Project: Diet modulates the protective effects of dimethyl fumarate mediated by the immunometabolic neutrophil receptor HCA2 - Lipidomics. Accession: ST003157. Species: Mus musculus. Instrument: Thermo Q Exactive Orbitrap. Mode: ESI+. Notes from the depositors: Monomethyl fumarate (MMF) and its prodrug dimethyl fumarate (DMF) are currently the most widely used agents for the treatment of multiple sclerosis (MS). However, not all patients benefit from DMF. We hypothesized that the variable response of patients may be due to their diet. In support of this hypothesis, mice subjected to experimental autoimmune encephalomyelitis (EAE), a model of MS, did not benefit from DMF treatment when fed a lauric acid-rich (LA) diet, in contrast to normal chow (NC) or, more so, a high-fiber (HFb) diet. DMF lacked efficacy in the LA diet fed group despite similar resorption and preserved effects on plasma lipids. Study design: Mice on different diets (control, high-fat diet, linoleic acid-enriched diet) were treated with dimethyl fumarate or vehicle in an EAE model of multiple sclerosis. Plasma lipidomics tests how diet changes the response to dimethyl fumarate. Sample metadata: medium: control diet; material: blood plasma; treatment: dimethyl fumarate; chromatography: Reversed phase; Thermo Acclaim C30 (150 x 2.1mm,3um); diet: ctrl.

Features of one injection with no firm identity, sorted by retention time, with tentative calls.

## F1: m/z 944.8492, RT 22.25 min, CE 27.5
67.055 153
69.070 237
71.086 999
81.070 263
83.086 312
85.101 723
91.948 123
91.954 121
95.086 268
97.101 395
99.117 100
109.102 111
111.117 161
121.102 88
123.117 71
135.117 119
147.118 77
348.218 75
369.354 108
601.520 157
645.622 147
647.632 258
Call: Fragments with one fitting formula: 147.118 C11H15+, 135.117 C10H15+, 123.117 C9H15+, 121.102 C9H13+, 111.117 C8H15+, 109.102 C8H13+, 99.117 C7H15+, 97.101 C7H13+, 95.086 C7H11+, 85.101 C6H13+, 83.086 C6H11+, 81.070 C6H9+, 71.086 C5H11+, 69.070 C5H9+, 67.055 C5H7+. No confident formula. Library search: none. The spectrum may be mixed.

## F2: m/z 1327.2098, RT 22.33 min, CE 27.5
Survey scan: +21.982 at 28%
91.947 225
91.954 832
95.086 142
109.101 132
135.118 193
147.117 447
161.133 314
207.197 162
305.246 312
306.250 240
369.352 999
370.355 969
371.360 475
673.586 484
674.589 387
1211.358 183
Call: Fragments with one fitting formula: 161.133 C12H17+, 147.117 C11H15+, 135.118 C10H15+, 109.101 C8H13+, 95.086 C7H11+. No confident formula. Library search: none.

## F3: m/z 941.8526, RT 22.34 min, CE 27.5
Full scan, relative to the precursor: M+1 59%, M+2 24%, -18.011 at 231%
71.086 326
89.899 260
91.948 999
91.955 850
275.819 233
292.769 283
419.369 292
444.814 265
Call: Tentative composition C61H113O6+. Some main peaks are unassigned, so the spectrum may be mixed.

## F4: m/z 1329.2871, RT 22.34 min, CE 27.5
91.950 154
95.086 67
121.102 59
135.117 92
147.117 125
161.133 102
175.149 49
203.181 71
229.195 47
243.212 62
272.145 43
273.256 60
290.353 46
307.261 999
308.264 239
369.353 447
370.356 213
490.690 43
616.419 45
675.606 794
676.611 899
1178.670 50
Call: Fragments with one fitting formula: 161.133 C12H17+, 147.117 C11H15+, 135.117 C10H15+, 121.102 C9H13+, 95.086 C7H11+. No confident formula. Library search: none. The spectrum may be mixed.

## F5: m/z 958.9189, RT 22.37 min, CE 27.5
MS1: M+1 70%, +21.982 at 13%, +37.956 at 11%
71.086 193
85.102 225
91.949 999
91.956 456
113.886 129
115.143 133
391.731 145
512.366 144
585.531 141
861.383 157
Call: Fragments with one fitting formula: 85.102 C6H13+, 71.086 C5H11+. No confident formula. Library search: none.

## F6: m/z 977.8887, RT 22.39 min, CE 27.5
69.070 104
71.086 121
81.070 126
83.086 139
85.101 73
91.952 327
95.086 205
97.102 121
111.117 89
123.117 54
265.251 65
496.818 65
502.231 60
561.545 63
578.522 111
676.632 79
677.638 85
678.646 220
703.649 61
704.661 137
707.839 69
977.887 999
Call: Fragments with one fitting formula: 123.117 C9H15+, 111.117 C8H15+, 97.102 C7H13+, 95.086 C7H11+, 85.101 C6H13+, 83.086 C6H11+, 81.070 C6H9+, 71.086 C5H11+, 69.070 C5H9+. No confident formula. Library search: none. The spectrum may be mixed.

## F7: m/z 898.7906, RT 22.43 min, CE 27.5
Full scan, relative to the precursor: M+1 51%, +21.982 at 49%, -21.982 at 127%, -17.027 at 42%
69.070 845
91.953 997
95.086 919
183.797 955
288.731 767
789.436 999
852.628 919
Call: The ion is C57H104NO6+. A better scan would help confirm this. Some main peaks are unassigned, so the spectrum may be mixed.

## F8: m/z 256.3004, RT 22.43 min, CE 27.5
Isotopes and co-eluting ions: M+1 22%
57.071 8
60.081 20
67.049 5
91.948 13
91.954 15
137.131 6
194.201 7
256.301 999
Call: [M]+ of C17H38N; probably Trimethyltetradecylammonium, CCCCCCCCCCCCCC[N+](C)(C)C or a near isomer.

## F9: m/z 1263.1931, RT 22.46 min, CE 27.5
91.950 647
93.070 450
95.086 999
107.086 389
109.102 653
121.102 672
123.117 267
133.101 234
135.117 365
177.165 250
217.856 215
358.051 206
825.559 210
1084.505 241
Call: Fragments with one fitting formula: 135.117 C10H15+, 133.101 C10H13+, 123.117 C9H15+, 121.102 C9H13+, 109.102 C8H13+, 107.086 C8H11+, 95.086 C7H11+, 93.070 C7H9+. No confident formula. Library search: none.

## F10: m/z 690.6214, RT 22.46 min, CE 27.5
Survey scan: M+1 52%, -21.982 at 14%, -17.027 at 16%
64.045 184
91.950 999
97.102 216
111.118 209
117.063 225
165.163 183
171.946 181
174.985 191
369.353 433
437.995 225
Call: Tentative composition C47H80NO2+. Some main peaks are unassigned, so the spectrum may be mixed.

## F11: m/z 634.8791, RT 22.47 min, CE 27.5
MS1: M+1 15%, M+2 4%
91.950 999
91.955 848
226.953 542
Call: Likely inorganic or metal-containing ion. (p = 0.80)

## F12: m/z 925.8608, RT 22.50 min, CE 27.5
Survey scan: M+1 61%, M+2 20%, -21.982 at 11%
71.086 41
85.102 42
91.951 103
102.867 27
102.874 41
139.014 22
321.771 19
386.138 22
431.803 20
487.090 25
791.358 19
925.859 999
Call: Fragments with one fitting formula: 139.014 C5H3N2O3+, 85.102 C6H13+, 71.086 C5H11+. No confident formula. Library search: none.

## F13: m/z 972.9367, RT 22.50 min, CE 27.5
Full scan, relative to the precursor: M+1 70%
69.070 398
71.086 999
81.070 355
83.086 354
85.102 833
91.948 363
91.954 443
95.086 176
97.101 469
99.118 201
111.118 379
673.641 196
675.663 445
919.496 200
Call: Fragments with one fitting formula: 111.118 C8H15+, 99.118 C7H15+, 97.101 C7H13+, 95.086 C7H11+, 85.102 C6H13+, 83.086 C6H11+, 81.070 C6H9+, 71.086 C5H11+, 69.070 C5H9+. No confident formula. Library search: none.

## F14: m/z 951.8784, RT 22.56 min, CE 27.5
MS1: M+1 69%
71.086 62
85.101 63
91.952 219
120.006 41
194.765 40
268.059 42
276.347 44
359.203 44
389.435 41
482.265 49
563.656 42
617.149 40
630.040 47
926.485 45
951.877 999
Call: Fragments with one fitting formula: 85.101 C6H13+, 71.086 C5H11+. No confident formula. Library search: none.

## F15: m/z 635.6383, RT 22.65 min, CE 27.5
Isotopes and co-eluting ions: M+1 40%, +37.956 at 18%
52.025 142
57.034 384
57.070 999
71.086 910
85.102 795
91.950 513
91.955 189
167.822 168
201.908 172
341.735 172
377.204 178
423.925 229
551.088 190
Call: Fragments with one fitting formula: 85.102 C6H13+, 71.086 C5H11+, 57.070 C4H9+, 57.034 C3H5O+. No confident formula. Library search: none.

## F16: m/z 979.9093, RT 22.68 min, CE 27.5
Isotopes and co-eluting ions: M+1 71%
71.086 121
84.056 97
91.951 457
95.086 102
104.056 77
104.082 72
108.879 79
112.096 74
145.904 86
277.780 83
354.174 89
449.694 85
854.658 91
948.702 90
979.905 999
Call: Fragments with one fitting formula: 104.082 C3H10N3O+, 95.086 C7H11+, 84.056 C3H6N3+, 71.086 C5H11+. No confident formula. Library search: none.

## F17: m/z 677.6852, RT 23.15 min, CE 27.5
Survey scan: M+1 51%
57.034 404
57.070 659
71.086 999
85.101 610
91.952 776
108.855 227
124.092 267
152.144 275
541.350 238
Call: Fragments with one fitting formula: 152.144 C10H18N+, 85.101 C6H13+, 71.086 C5H11+, 57.070 C4H9+, 57.034 C3H5O+. No confident formula. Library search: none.

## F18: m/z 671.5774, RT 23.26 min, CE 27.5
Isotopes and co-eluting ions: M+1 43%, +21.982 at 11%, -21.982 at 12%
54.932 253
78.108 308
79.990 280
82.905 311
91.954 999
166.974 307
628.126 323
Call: Likely inorganic or metal-containing ion. (p = 0.65)

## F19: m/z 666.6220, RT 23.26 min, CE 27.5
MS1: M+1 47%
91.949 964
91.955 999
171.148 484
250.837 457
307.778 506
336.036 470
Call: Likely inorganic or metal-containing ion. (p = 0.65)

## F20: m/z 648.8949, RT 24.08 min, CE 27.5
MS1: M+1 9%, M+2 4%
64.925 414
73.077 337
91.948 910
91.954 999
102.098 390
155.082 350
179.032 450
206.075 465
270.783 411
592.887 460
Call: Likely inorganic or metal-containing ion. A better scan would help confirm this. (p = 0.78)

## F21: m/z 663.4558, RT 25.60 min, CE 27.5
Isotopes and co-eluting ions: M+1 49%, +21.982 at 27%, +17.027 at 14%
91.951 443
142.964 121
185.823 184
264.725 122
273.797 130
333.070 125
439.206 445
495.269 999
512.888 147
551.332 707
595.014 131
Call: [M+H]+ of C42H63O4P; best candidate, uncertain: Tris(2,4-di-tert-butylphenyl)phosphate, CC(C)(C)c1ccc(OP(=O)(Oc2ccc(C(C)(C)C)cc2C(C)(C)C)Oc2ccc(C(C)(C)C)cc2C(C)(C)C)c(C(C)(C)C)c1. A better scan would help confirm this. (p = 0.64).
Candidates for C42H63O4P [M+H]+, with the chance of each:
- Tris(2,4-di-tert-butylphenyl)phosphate, CC(C)(C)c1ccc(OP(=O)(Oc2ccc(C(C)(C)C)cc2C(C)(C)C)Oc2ccc(C(C)(C)C)cc2C(C)(C)C)c(C(C)(C)C)c1 (64%)
- tris(3,5-ditert-butylphenyl) phosphate, CC(C)(C)c1cc(OP(=O)(Oc2cc(C(C)(C)C)cc(C(C)(C)C)c2)Oc2cc(C(C)(C)C)cc(C(C)(C)C)c2)cc(C(C)(C)C)c1 (6%)
- other (30%)
Peak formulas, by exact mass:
- 439.206 = C26H32O4P+
- 495.269 = C30H40O4P+
- 551.332 = C34H48O4P+

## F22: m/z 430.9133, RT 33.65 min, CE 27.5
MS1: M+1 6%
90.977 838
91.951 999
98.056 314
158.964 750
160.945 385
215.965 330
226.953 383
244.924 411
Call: Likely inorganic or metal-containing ion. (p = 0.80)

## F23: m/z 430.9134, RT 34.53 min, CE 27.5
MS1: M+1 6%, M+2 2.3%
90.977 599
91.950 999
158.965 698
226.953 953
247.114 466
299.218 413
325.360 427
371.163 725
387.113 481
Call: Likely inorganic or metal-containing ion. (p = 0.80)

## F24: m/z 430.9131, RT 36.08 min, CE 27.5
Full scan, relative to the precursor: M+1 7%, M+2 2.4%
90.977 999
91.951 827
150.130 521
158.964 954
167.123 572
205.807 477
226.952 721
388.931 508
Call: Likely inorganic or metal-containing ion. (p = 0.80)
